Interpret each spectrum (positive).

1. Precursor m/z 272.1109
272.1107 100 precursor
84.0811 14 C5H10N+ loss of C5H9NaO6
146.0925 13
212.1279 13
70.0654 13 C4H8N+
101.0597 12 C5H9O2+ loss of C5H10NNaO4
254.1022 10
112.0759 10 C6H10NO+ loss of C4H9NaO5
87.0442 9 C4H7O2+ loss of C6H12NNaO4
130.0864 9 C6H12NO2+ loss of C4H7NaO4
Call: Best ion formula, uncertain: C10H19NNaO6+. This ion alone may not settle the call. (p = 0.81). Observed at 0.5 min.

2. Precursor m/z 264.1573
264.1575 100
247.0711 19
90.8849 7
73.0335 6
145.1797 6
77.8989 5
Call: Best ion formula, uncertain: C13H23NNaO3+. This ion alone may not settle the call. Observed at 2.4 min.

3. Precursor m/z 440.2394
440.2390 100 precursor
110.0714 48 C5H8N3+
394.2345 28 C20H32N3O5+ loss of CH2O2
156.0769 17 C6H10N3O2+
95.0604 5 C5H7N2+
396.2513 4
70.9783 4
76.0291 3
70.0659 3 C4H8N+
56.9081 3
Call: Best ion formula, uncertain: C21H34N3O7+. Class: Carboxylic acids and derivatives. (p = 0.63). Observed at 2.8 min.

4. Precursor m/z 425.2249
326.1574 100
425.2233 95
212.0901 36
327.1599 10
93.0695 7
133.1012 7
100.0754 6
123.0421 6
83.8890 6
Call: Low-mass fragments fit 133.1012 C10H13+, 100.0754 C5H10NO+, 93.0695 C7H9+. No confident formula. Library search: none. Observed at 4.5 min.

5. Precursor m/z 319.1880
319.1883 100 precursor
81.0697 10 C6H9+
301.1425 9
301.1775 7 C17H26NaO3+ loss of H2O
119.0858 6 C9H11+
93.0701 6 C7H9+
137.0186 6
116.9539 6
Call: Best ion formula, uncertain: C17H28NaO4+. (p = 0.71). Observed at 3.9 min.

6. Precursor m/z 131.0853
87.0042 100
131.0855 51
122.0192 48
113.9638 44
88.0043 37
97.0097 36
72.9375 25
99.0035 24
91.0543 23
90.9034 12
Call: Best ion formula, uncertain: C10H11+. Some main peaks are unassigned, so the spectrum may be mixed. Observed at 6.0 min.

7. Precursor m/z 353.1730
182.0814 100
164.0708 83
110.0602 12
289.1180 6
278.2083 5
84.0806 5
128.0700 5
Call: Low-mass fragments fit 110.0602 C6H8NO+, 84.0806 C5H10N+. No confident formula. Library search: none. Observed at 2.4 min.

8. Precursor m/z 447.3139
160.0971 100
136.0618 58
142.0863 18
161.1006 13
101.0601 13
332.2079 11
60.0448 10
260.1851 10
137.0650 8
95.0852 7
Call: Low-mass fragments fit 160.0971 C7H14NO3+, 142.0863 C7H12NO2+, 136.0618 C5H6N5+, 101.0601 C5H9O2+, 95.0852 C7H11+, 60.0448 C2H6NO+. No confident formula. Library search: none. Observed at 3.9 min.

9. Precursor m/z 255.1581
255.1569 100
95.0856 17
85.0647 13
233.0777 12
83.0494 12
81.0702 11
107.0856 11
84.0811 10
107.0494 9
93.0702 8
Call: Low-mass fragments fit 107.0856 C8H11+, 107.0494 C7H7O+, 95.0856 C7H11+, 93.0702 C7H9+, 85.0647 C5H9O+, 84.0811 C5H10N+, 83.0494 C5H7O+, 81.0702 C6H9+. No confident formula. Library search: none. Observed at 3.2 min.

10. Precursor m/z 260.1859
130.0864 100 C6H12NO2+ loss of C7H14O2
242.1496 71
86.0966 63 C5H12N+ loss of C8H14O4
112.0758 47 C6H10NO+ loss of C7H16O3
84.0811 46 C5H10N+ loss of C8H16O4
197.1280 40
84.0445 38 C4H6NO+ loss of C9H20O3
260.1852 37 precursor
101.0599 31 C5H9O2+ loss of C8H17NO2
132.1020 31 C6H14NO2+ loss of C7H12O2
Call: Best ion formula, uncertain: C13H26NO4+. (p = 0.84). Observed at 0.6 min.

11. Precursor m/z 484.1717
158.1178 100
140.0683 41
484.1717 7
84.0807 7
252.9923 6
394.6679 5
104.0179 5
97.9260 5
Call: Low-mass fragments fit 158.1178 C8H16NO2+, 84.0807 C5H10N+. No confident formula. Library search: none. Observed at 3.7 min.

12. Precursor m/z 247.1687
201.1641 100 C15H21+ loss of CH2O2
124.0871 40
247.1689 31 precursor
133.1011 23 C10H13+ loss of C6H10O2
107.0858 9 C8H11+ loss of C8H12O2
81.0703 8 C6H9+ loss of C10H14O2
159.1178 7 C12H15+ loss of C4H8O2
95.0366 7
211.8939 7
145.1002 6
Call: Likely formula C16H22O2 ([M+H]+, ion C16H23O2+). (p = 0.89). Observed at 5.7 min.

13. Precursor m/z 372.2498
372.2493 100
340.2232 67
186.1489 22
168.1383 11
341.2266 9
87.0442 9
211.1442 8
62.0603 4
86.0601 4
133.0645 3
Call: Neutral losses: CH4O to 340.2232. Low-mass fragments fit 168.1383 C10H18NO+, 87.0442 C4H7O2+, 86.0601 C4H8NO+, 62.0603 C2H8NO+. Candidate ion formulas, none certain: C18H34N3O5+, score 0.11. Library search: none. Observed at 3.7 min.

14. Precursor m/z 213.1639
213.1642 100 precursor
131.0858 15 C10H11+ loss of C6H10
171.1167 14 C13H15+ loss of C3H6
157.1017 11 C12H13+ loss of C4H8
143.0860 9 C11H11+ loss of C5H10
145.1014 8 C11H13+ loss of C5H8
117.0702 7 C9H9+ loss of C7H12
84.9598 6
159.1170 5 C12H15+ loss of C4H6
129.0706 5 C10H9+ loss of C6H12
Call: Composition C16H21+; not identified further. A better scan would help confirm this. (p = 0.97). Observed at 4.5 min.

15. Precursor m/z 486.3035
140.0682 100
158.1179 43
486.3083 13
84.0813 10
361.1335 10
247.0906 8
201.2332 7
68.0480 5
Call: Low-mass fragments fit 158.1179 C8H16NO2+, 84.0813 C5H10N+. No confident formula. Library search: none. Observed at 3.7 min.

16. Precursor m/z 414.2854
104.0705 100 C4H10NO2+
86.0601 72 C4H8NO+
130.0863 50 C6H12NO2+
87.0441 48 C4H7O2+
102.0915 38 C5H12NO+
112.0756 27 C6H10NO+
228.1603 25 C12H22NO3+ loss of C10H18O3
104.1072 15 C5H14NO+
93.0704 12 C7H9+
109.0656 10 C7H9O+
Call: Best ion formula, uncertain: C22H40NO6+. (p = 0.65). Observed at 3.9 min.

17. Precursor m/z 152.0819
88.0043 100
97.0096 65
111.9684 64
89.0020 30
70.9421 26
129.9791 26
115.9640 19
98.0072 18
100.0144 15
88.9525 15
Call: Best ion formula, uncertain: C7H10N3O+. Some main peaks are unassigned, so the spectrum may be mixed. Observed at 11.9 min.

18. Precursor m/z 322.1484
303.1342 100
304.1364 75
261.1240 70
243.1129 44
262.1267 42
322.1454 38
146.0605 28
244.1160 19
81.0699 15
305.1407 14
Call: Best ion formula, uncertain: C16H21N2O5+. The selected precursor is its M+1 isotope peak. (p = 0.58). Observed at 3.1 min.

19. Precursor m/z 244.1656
244.1669 100 precursor
226.1547 20 C11H20N3O2+ loss of H2O
158.1175 11 C8H16NO2+ loss of C3H6N2O
226.1786 10
227.0838 9
70.0654 9 C4H8N+ loss of C7H14N2O3
86.0968 9 C5H12N+ loss of C6H10N2O3
163.1486 9
208.1701 9
140.1071 8 C8H14NO+ loss of C3H8N2O2
Call: Best ion formula, uncertain: C11H22N3O3+. This spectrum alone may not be enough to confirm it. (p = 0.81). Observed at 2.3 min.

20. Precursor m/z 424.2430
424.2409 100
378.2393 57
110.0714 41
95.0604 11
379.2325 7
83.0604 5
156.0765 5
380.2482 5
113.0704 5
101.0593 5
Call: Low-mass fragments fit 156.0765 C6H10N3O2+, 110.0714 C5H8N3+, 101.0593 C5H9O2+, 95.0604 C5H7N2+, 83.0604 C4H7N2+. Candidate ion formulas, none certain: C21H34N3O6+, score 0.19. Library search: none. Observed at 3.4 min.

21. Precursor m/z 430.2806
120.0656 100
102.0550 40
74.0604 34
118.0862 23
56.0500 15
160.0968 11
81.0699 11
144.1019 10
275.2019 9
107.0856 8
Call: Low-mass fragments fit 160.0968 C7H14NO3+, 144.1019 C7H14NO2+, 120.0656 C4H10NO3+, 118.0862 C5H12NO2+, 107.0856 C8H11+, 102.0550 C4H8NO2+, 81.0699 C6H9+, 74.0604 C3H8NO+, 56.0500 C3H6N+. Candidate ion formulas, none certain: C22H40NO7+, score 0.34. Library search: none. Observed at 3.9 min.

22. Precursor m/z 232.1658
86.0966 100 C5H12N+ loss of C5H10N2O3
140.1183 98 C7H14N3+ loss of C3H8O3
72.0811 84 C4H10N+ loss of C6H12N2O3
172.1328 16 C9H18NO2+ loss of CH4N2O
232.1674 15 precursor
84.9599 8
133.8327 6
73.0846 6
55.0547 6 C4H7+ loss of C6H15N3O3
135.8988 6
Call: Likely formula C10H21N3O3 ([M+H]+, ion C10H22N3O3+). Class: Carboxylic acids and derivatives. (p = 0.76). Observed at 0.8 min.

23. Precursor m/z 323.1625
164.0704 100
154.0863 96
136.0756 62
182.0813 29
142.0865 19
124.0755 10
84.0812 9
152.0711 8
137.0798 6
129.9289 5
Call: Low-mass fragments fit 152.0711 C8H10NO2+, 142.0865 C7H12NO2+, 136.0756 C8H10NO+, 124.0755 C7H10NO+, 84.0812 C5H10N+. No confident formula. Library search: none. Observed at 2.2 min.

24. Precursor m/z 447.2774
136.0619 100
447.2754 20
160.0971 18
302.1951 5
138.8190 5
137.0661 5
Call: Low-mass fragments fit 160.0971 C7H14NO3+, 136.0619 C5H6N5+. No confident formula. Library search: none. Observed at 3.9 min.

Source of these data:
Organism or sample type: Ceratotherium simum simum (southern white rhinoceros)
MS platform: Q Exactive
Material: feces
Health: healthy
Method: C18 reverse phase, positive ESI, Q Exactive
Extract: methanol-water (1:1)
Sex: female
Title: SD Zoo - Rhino fecal samples 2019
